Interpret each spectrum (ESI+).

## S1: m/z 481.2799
    481.2799 <77> <precursor>
    463.2700 <25> <C26H39O7+ loss of H2O>
    447.2722 <24>
    446.2616 <20>
    445.2577 <85> <C26H37O6+ loss of 2 H2O>
    429.2636 <29>
    427.2478 <28> <C26H35O5+ loss of 3 H2O>
    411.2534 <28>
    405.2281 <27> <C23H33O6+ loss of C3H8O2>
    403.2480 <26> <C24H35O5+ loss of C2H6O3>
    387.2160 <51> <C23H31O5+ loss of C3H10O3>
    385.2368 <27> <C24H33O4+ loss of C2H8O4>
    376.2557 <22>
    375.2532 <100> <C23H35O4+>
    369.2060 <37> <C23H29O4+>
    357.2421 <23> <C23H33O3+>
    327.1947 <25>
    315.2314 <58> <C21H31O2+>
Assignment: Ion C26H41O8+, likely [M+H]+ of C26H40O8; structure open. RT = 3.6 min

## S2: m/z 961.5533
    961.5486 <13> <precursor>
    483.2925 <16> <C26H43O8+>
    482.2840 <31>
    481.2798 <100> <C26H41O8+>
    465.2850 <15> <C26H41O7+>
    463.2690 <10> <C26H39O7+>
    447.2732 <20> <C26H39O6+>
    445.2587 <22> <C26H37O6+>
    429.2621 <21> <C26H37O5+>
    411.2544 <16>
    405.2267 <8> <C23H33O6+>
    403.2474 <8> <C24H35O5+>
    387.2173 <12> <C23H31O5+>
    385.2365 <9> <C24H33O4+>
    375.2518 <23> <C23H35O4+>
    369.2057 <10> <C23H29O4+>
    327.1956 <9> <C21H27O3+>
    315.2312 <14> <C21H31O2+>
Assignment: Tentative composition C52H81O16+. RT = 3.6 min

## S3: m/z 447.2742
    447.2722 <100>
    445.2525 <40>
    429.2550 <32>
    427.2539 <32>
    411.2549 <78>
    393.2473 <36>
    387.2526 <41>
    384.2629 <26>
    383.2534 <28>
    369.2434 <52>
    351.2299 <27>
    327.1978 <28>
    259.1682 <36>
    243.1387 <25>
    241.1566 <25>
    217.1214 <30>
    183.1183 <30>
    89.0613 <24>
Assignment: Tentative composition C26H39O6+. RT = 3.6 min

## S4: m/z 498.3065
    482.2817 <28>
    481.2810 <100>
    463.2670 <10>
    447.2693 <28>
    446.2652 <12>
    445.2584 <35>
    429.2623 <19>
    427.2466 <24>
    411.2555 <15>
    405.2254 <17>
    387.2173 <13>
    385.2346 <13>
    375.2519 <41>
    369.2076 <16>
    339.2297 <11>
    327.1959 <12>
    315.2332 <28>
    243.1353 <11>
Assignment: Ion C26H44NO8+, likely [M+NH4]+ of C26H40O8; structure open. RT = 3.6 min

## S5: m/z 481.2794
    481.2798 <82> <precursor>
    463.2690 <27> <C26H39O7+ loss of H2O>
    446.2601 <24>
    445.2584 <86> <C26H37O6+ loss of 2 H2O>
    429.2631 <24>
    427.2483 <29> <C26H35O5+ loss of 3 H2O>
    411.2521 <22>
    405.2289 <27>
    403.2479 <25> <C24H35O5+ loss of C2H6O3>
    387.2166 <51> <C23H31O5+ loss of C3H10O3>
    385.2373 <31> <C24H33O4+ loss of C2H8O4>
    376.2560 <24>
    375.2527 <100> <C23H35O4+>
    369.2055 <31> <C23H29O4+>
    357.2423 <23> <C23H33O3+>
    345.2065 <23> <C21H29O4+>
    327.1956 <25>
    315.2328 <55>
Assignment: Ion C26H41O8+, likely [M+H]+ of C26H40O8; structure open. RT = 3.6 min

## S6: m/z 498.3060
    483.2925 <8>
    482.2837 <32>
    481.2799 <100> <C26H41O8+ loss of NH3>
    463.2679 <15> <C26H39O7+ loss of H2O + NH3>
    447.2712 <17>
    446.2629 <7>
    445.2598 <31>
    429.2664 <10>
    427.2506 <13>
    405.2343 <8>
    403.2414 <8>
    387.2159 <16> <C23H31O5+>
    385.2375 <9> <C24H33O4+>
    376.2550 <10>
    375.2513 <28> <C23H35O4+>
    316.2347 <7>
    315.2314 <15> <C21H31O2+>
    243.1378 <7> <C16H19O2+>
Assignment: Ion C26H44NO8+, likely [M+NH4]+ of C26H40O8; structure open. RT = 3.7 min

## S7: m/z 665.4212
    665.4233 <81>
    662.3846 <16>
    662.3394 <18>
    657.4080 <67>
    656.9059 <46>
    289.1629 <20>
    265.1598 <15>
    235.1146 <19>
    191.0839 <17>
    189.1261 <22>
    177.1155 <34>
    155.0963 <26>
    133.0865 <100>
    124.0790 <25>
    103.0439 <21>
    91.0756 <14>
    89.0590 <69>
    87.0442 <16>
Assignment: Tentative composition C32H66KO11+. This scan alone may not settle the call. RT = 3.7 min

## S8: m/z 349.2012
    349.1974 <33> <precursor>
    331.1910 <27> <C20H27O4+ loss of H2O>
    304.1982 <24>
    303.1958 <100> <C19H27O3+ loss of CH2O2>
    286.1884 <14>
    285.1880 <72>
    273.1867 <8>
    258.1949 <14>
    257.1898 <74> <C18H25O+ loss of C2H4O4>
    239.1808 <8>
    211.1314 <11>
    173.1309 <15>
    171.1164 <11> <C13H15+>
    161.0960 <8> <C11H13O+>
    149.1006 <11>
    135.0783 <9>
    133.0645 <7> <C9H9O+>
    119.0896 <7>
Assignment: Ion C20H29O5+, likely [M+H]+ of C20H28O5; structure open. This scan alone may not settle the call. RT = 3.7 min

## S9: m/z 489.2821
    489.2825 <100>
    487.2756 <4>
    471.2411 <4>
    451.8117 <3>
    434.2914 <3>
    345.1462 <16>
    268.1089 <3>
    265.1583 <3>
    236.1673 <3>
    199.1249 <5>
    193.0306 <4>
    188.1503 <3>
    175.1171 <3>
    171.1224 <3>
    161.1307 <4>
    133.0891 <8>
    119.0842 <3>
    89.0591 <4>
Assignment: Tentative composition C26H42NaO7+. Another ion of the same compound would help confirm this. RT = 3.7 min

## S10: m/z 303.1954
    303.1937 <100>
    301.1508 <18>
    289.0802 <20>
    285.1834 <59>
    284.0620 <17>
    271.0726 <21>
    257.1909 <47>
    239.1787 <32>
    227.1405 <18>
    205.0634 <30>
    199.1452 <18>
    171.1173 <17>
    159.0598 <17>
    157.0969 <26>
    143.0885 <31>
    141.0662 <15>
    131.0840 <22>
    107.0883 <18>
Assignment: The ion is C19H27O3+. Some main peaks are unassigned, so the spectrum may be mixed. RT = 3.7 min

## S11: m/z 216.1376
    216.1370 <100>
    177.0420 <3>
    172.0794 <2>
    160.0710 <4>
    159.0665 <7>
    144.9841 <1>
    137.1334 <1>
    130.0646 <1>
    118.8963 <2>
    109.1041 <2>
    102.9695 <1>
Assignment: Ion C14H18NO+, likely [M+H]+ of C14H17NO; structure open. RT = 3.7 min

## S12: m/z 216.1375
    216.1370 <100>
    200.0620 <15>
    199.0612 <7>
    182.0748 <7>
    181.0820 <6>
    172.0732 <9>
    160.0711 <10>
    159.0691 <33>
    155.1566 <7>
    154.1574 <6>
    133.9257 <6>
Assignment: Tentative composition C14H18NO+. RT = 3.8 min

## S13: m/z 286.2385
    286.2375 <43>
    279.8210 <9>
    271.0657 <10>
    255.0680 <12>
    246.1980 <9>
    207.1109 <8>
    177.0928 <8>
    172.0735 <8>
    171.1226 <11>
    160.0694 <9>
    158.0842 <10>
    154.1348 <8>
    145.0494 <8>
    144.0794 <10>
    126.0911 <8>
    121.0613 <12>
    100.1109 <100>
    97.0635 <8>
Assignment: Tentative composition C16H32NO3+. This scan alone may not settle the call. RT = 3.8 min

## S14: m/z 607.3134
    607.3101 <100> <precursor>
    604.1984 <13>
    583.2400 <15>
    556.2510 <20>
    555.2477 <33>
    482.2369 <18>
    461.1607 <11> <C27H25O7+>
    358.1792 <13> <C24H24NO2+>
    318.1534 <14>
    317.1492 <94> <C17H21N2O4+>
    304.1386 <12> <C13H22NO7+>
    303.1319 <49> <C13H21NO7+•>
    257.1299 <27>
    213.1297 <11>
    201.0933 <10>
    180.1004 <87> <C8H12N4O+•>
    177.1149 <14>
    155.1005 <14>
Assignment: Ion C33H43N4O7+, likely [M+H]+ of C33H42N4O7; structure open. Class: Tetrapyrroles and derivatives. This scan alone may not settle the call. RT = 3.8 min

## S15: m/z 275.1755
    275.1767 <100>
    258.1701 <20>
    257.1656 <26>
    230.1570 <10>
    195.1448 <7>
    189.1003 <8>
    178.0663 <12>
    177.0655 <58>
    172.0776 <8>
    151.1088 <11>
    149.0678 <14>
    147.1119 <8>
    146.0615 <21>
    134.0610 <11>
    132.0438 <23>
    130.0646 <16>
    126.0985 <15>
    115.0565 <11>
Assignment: Tentative formulas, best first: C16H23N2O2+, score 0.67. The first would be C16H22N2O2 as [M+H]+. Under C16H23N2O2+: fragments: 177.0655 C9H9N2O2+, 147.1119 C6H15N2O2+, 132.0438 C8H6NO+, 130.0646 C9H8N+. Mass differences fit H2O to 257.1656. RT = 3.8 min

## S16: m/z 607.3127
    607.3152 <47> <precursor>
    555.2482 <39>
    482.2262 <9> <C26H32N3O6+>
    405.1904 <7>
    319.1674 <12>
    318.1530 <24>
    317.1493 <100> <C17H21N2O4+>
    315.1320 <13> <C17H19N2O4+>
    303.1657 <10> <C12H23N4O5+>
    303.1333 <23> <C16H19N2O4+>
    302.1617 <13> <C17H22N2O3+•>
    301.1568 <7>
    291.1241 <7> <C17H15N4O+>
    257.1272 <14> <C15H17N2O2+>
    229.1349 <7>
    180.1020 <49> <C10H14NO2+>
    133.0834 <9>
    126.0904 <7> <C7H12NO+>
Assignment: Tentative composition C33H43N4O7+. Class: Tetrapyrroles and derivatives. RT = 3.8 min

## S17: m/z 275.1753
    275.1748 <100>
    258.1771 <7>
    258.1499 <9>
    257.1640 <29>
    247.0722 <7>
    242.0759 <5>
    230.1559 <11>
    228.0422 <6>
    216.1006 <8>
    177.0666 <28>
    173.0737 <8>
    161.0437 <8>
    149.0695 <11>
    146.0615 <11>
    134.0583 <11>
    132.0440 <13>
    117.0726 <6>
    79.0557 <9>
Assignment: Tentative composition C16H23N2O2+. RT = 3.8 min

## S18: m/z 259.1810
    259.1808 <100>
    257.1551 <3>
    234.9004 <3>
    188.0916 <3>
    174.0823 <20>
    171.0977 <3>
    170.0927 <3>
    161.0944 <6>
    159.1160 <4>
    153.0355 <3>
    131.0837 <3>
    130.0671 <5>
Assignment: Tentative composition C16H23N2O+. This scan alone may not settle the call. RT = 3.8 min

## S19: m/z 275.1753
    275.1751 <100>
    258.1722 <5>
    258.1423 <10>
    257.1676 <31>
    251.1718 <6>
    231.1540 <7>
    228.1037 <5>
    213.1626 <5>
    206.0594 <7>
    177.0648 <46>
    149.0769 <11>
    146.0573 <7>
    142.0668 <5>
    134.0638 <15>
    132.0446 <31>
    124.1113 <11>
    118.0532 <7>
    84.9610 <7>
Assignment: Ion C16H23N2O2+, likely [M+H]+ of C16H22N2O2; structure open. RT = 3.8 min

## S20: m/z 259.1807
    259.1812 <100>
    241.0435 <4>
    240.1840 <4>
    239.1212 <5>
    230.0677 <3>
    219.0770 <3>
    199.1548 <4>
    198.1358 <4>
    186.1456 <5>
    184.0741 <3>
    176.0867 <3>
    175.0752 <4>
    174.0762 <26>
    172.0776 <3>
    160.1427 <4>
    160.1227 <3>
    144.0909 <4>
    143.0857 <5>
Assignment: Tentative composition C16H23N2O+. This scan alone may not settle the call. RT = 3.8 min

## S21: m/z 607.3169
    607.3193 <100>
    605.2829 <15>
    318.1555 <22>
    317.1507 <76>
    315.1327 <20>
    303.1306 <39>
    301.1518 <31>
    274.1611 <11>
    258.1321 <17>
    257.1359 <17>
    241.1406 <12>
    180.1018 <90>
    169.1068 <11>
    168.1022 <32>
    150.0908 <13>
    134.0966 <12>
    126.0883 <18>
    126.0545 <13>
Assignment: Small ions: 168.1022 C9H14NO2+, 134.0966 C9H12N+. RT = 3.8 min

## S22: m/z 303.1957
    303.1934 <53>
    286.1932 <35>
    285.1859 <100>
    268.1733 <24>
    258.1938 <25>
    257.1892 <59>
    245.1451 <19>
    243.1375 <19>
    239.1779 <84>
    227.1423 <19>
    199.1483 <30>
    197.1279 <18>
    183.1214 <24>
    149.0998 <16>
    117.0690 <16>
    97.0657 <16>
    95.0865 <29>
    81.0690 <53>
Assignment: The ion is C19H27O3+. RT = 3.9 min

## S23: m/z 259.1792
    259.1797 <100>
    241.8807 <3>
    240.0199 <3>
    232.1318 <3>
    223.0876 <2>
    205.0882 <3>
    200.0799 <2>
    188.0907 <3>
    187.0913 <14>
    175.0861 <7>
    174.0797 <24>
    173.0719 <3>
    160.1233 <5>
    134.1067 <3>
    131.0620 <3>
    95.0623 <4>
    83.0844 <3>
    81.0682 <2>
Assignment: The ion is C16H23N2O+. This scan alone may not settle the call. RT = 3.9 min

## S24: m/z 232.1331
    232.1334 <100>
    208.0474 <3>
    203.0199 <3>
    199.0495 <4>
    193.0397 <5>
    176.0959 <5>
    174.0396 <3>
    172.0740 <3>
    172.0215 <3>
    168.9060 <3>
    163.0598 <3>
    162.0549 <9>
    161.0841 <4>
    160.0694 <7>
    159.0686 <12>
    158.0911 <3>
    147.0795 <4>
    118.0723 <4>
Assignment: The ion is C14H18NO2+. This scan alone may not settle the call. RT = 3.9 min

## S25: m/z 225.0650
    225.0643 <100> <precursor>
    208.0570 <13>
    207.0542 <84> <C13H7N2O+ loss of H2O>
    199.1419 <1>
    198.0727 <2>
    197.0666 <4>
    180.0617 <7>
    179.0600 <52> <C12H7N2+ loss of CH2O2>
    178.0556 <1>
    169.0516 <2>
    156.0134 <1>
    153.0566 <1>
    145.0650 <1>
    141.0355 <1>
    136.0460 <1>
    131.0873 <1>
    123.0777 <1>
    88.9765 <1>
Assignment: Likely phenazine-1-carboxylic acid, O=C(O)c1cccc2nc3ccccc3nc12 (C13H8N2O2, [M+H]+). Class: Diazanaphthalenes. This scan alone may not settle the call. RT = 3.9 min.
Ranked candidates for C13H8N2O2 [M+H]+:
- 84% phenazine-1-carboxylic acid, O=C(O)c1cccc2nc3ccccc3nc12
- 16% not listed

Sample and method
Organism or sample type: Homo sapiens
Mass spectrometer: maXis
Study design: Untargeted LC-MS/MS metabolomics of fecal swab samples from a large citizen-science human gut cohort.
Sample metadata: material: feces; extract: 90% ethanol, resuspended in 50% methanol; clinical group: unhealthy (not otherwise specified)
Study: AmericanGut3K dataset
